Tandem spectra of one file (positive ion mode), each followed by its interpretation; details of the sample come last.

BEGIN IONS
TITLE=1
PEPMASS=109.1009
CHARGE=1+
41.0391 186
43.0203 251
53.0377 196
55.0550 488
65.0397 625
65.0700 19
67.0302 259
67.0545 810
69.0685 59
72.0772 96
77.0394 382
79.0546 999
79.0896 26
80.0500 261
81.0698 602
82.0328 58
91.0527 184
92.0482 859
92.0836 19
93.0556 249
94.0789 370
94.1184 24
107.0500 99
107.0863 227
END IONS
Best ion formula, uncertain: C8H13+. This spectrum alone may not be enough to confirm it.

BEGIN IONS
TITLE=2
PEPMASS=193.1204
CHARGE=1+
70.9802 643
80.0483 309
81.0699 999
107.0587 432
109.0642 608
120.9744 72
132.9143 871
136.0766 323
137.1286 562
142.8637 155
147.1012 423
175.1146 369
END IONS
Small ions: 81.0699 C6H9+.

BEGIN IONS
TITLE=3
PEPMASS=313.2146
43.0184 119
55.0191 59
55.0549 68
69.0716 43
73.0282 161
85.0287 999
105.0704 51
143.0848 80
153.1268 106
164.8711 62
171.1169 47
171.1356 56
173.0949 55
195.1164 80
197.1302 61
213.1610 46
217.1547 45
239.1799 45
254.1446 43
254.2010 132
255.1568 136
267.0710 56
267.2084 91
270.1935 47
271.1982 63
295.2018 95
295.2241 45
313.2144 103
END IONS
Tentative formulas, best first: C21H29O2+ 0.69. If C21H29O2+: fragments: 195.1164 C15H15+, 173.0949 C12H13O+, 171.1169 C13H15+, 153.1268 C10H17O+, 143.0848 C11H11+, 105.0704 C8H9+, 85.0287 C4H5O2+, 73.0282 C3H5O2+, 55.0549 C4H7+, 43.0184 C2H3O+.

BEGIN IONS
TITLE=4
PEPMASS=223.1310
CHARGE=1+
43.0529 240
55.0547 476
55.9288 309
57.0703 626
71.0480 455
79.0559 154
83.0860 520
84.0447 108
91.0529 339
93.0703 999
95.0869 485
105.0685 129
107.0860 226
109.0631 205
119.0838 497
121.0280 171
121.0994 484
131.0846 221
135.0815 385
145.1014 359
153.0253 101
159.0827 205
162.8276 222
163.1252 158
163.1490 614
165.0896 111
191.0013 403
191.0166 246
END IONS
Small ions: 131.0846 C10H11+, 57.0703 C4H9+, 55.0547 C4H7+.

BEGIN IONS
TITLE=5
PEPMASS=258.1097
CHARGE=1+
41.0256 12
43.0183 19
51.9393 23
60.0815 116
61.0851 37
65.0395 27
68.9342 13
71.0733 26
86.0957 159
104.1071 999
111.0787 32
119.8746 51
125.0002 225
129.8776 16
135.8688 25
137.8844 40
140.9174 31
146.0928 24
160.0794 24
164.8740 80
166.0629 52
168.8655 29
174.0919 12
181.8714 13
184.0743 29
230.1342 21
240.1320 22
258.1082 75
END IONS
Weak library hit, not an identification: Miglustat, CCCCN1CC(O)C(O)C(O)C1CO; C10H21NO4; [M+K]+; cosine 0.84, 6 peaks. Tentative formulas, best first: C8H21NO6P+ 0.37. Small ions: 104.1071 C5H14NO+, 86.0957 C5H12N+.

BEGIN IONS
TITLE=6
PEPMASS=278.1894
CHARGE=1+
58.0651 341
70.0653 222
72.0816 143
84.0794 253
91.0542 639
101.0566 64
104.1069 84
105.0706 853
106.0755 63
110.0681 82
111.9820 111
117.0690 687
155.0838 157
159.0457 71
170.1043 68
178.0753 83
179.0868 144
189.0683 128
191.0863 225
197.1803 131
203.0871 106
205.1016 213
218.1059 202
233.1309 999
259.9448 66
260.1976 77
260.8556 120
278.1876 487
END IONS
Mass differences fit C2H7N to 233.1309. Small ions: 117.0690 C9H9+, 104.1069 C5H14NO+, 91.0542 C7H7+, 70.0653 C4H8N+, 58.0651 C3H8N+.

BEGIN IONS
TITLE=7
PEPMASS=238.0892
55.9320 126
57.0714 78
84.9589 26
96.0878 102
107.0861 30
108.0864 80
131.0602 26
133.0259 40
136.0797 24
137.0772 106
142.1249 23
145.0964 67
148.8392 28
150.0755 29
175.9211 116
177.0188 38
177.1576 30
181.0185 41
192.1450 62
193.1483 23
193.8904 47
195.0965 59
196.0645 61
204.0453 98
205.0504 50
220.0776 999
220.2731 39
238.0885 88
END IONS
Best ion formula, uncertain: C12H16NO2S+. (p = 0.58).
Peaks:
- m/z 220.0776 C12H14NOS+ (H2O lost)
- m/z 238.0885 precursor

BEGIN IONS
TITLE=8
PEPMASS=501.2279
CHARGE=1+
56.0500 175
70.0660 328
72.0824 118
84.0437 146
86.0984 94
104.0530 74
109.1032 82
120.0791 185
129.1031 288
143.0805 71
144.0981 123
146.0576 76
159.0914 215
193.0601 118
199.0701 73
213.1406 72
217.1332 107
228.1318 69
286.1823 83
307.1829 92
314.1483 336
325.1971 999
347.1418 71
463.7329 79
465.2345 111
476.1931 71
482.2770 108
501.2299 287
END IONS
Mass differences fit C6H8O6 to 325.1971. Small ions: 159.0914 C10H11N2+, 84.0437 C4H6NO+, 56.0500 C3H6N+.

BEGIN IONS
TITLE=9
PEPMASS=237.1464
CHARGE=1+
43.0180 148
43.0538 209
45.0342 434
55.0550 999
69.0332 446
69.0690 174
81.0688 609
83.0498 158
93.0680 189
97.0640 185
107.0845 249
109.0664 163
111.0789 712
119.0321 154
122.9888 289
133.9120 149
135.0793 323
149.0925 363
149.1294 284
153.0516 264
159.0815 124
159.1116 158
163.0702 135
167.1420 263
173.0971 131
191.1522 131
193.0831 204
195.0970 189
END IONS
Small ions: 69.0332 C4H5O+, 43.0538 C3H7+, 43.0180 C2H3O+.

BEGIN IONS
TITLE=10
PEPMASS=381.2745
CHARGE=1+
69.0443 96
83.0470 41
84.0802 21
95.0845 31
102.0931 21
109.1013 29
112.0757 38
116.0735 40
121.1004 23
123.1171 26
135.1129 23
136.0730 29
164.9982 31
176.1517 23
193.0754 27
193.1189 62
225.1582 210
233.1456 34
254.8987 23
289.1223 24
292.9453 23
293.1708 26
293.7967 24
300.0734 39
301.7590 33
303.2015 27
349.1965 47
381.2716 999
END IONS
Small ions: 135.1129 C5H15N2O2+, 123.1171 C9H15+, 121.1004 C9H13+, 112.0757 C6H10NO+, 109.1013 C8H13+, 84.0802 C5H10N+, 69.0443 C3H5N2+.

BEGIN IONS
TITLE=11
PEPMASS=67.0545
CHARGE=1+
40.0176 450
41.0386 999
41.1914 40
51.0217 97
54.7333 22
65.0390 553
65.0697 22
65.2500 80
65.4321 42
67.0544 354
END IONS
Best ion formula, uncertain: C5H7+.

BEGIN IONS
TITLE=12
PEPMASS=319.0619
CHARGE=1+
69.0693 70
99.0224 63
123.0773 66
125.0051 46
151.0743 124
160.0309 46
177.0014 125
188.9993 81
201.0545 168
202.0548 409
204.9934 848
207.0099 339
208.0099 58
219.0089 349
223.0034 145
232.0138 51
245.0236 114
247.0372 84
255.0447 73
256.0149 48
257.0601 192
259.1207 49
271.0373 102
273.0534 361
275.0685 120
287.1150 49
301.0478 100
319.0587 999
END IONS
Probably not a sample metabolite as such: iron adduct ion, FeC13H17N3O3+. (p = 0.53).

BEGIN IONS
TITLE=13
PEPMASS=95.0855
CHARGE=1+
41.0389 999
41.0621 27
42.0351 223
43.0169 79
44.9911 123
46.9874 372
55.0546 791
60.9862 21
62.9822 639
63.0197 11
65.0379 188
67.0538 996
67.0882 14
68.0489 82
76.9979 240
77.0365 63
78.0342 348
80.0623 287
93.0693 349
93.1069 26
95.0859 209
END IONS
Best ion formula, uncertain: C7H11+. This spectrum alone may not be enough to confirm it. (p = 0.82).
Peaks:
- m/z 41.0389 C3H5+ (C4H6 lost)
- m/z 55.0546 C4H7+ (C3H4 lost)
- m/z 65.0379 C5H5+ (C2H6 lost)
- m/z 67.0538 C5H7+ (C2H4 lost)
- m/z 95.0859 precursor

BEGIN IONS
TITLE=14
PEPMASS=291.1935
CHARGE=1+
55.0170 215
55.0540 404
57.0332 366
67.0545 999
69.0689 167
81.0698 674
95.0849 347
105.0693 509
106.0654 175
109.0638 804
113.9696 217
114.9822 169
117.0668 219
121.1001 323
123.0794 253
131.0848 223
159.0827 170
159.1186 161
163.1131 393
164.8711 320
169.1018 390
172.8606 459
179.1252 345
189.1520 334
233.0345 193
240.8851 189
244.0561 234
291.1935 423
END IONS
Small ions: 131.0848 C10H11+, 105.0693 C8H9+, 95.0849 C7H11+, 81.0698 C6H9+, 67.0545 C5H7+, 57.0332 C3H5O+, 55.0540 C4H7+.

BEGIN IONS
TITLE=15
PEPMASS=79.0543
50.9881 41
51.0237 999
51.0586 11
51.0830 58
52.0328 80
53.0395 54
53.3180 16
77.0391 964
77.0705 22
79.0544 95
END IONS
The ion is C6H7+. May be an in-source fragment. (p = 0.98).
Peaks:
- m/z 51.0237 C4H3+ (C2H4 lost)
- m/z 53.0395 C4H5+ (C2H2 lost)
- m/z 79.0544 precursor

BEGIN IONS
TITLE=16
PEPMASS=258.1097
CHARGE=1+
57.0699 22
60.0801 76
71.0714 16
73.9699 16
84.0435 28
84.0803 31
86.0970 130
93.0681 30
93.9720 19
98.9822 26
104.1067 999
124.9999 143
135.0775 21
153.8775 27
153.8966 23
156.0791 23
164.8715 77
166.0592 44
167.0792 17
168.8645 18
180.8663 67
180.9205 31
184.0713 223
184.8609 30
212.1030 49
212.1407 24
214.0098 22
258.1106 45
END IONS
Best ion formula, uncertain: C8H21NO6P+. This spectrum alone may not be enough to confirm it. (p = 0.67).
Peaks:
- m/z 60.0801 C3H10N+ (C5H11O6P lost)
- m/z 86.0970 C5H12N+ (C3H9O6P lost)
- m/z 104.1067 C5H14NO+ (C3H7O5P lost)
- m/z 124.9999 C2H6O4P+ (C6H15NO2 lost)
- m/z 258.1106 precursor

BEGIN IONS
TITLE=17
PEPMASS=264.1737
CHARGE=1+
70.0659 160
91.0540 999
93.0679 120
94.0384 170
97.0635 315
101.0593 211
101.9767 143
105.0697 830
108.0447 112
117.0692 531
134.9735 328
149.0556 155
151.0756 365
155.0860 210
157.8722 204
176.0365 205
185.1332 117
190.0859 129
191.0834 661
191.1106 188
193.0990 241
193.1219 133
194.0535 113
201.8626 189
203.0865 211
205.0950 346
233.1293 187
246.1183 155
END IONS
Tentatively Nortriptyline, CNCCC=C1c2ccccc2CCc2ccccc21 (C19H21N, [M+H]+). Much of the strong signal is not assigned to this ion.

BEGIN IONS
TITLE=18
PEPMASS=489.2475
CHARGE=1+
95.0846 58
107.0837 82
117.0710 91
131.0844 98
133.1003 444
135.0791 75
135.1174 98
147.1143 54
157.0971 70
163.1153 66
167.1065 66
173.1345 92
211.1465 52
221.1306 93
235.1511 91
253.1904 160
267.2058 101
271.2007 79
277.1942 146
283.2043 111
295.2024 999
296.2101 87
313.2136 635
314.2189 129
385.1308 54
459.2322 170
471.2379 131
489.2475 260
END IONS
Best ion formula, uncertain: C27H37O8+. A better scan would help confirm this.

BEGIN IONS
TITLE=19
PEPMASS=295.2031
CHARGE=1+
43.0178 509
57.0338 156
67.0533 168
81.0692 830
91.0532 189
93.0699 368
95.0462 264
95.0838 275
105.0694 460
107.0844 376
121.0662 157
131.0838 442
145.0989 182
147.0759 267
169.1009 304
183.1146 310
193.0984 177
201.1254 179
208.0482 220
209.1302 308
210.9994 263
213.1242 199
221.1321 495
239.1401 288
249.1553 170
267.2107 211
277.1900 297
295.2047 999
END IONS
Mass differences fit C4H8 to 239.1401. Small ions: 105.0694 C8H9+, 93.0699 C7H9+, 81.0692 C6H9+, 57.0338 C3H5O+, 43.0178 C2H3O+.

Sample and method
Organism or sample type: Homo sapiens
Acquired on: 6545 Q-TOF LC/MS
Study: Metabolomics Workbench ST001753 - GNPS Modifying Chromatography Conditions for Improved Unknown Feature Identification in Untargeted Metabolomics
Keywords: GNPS
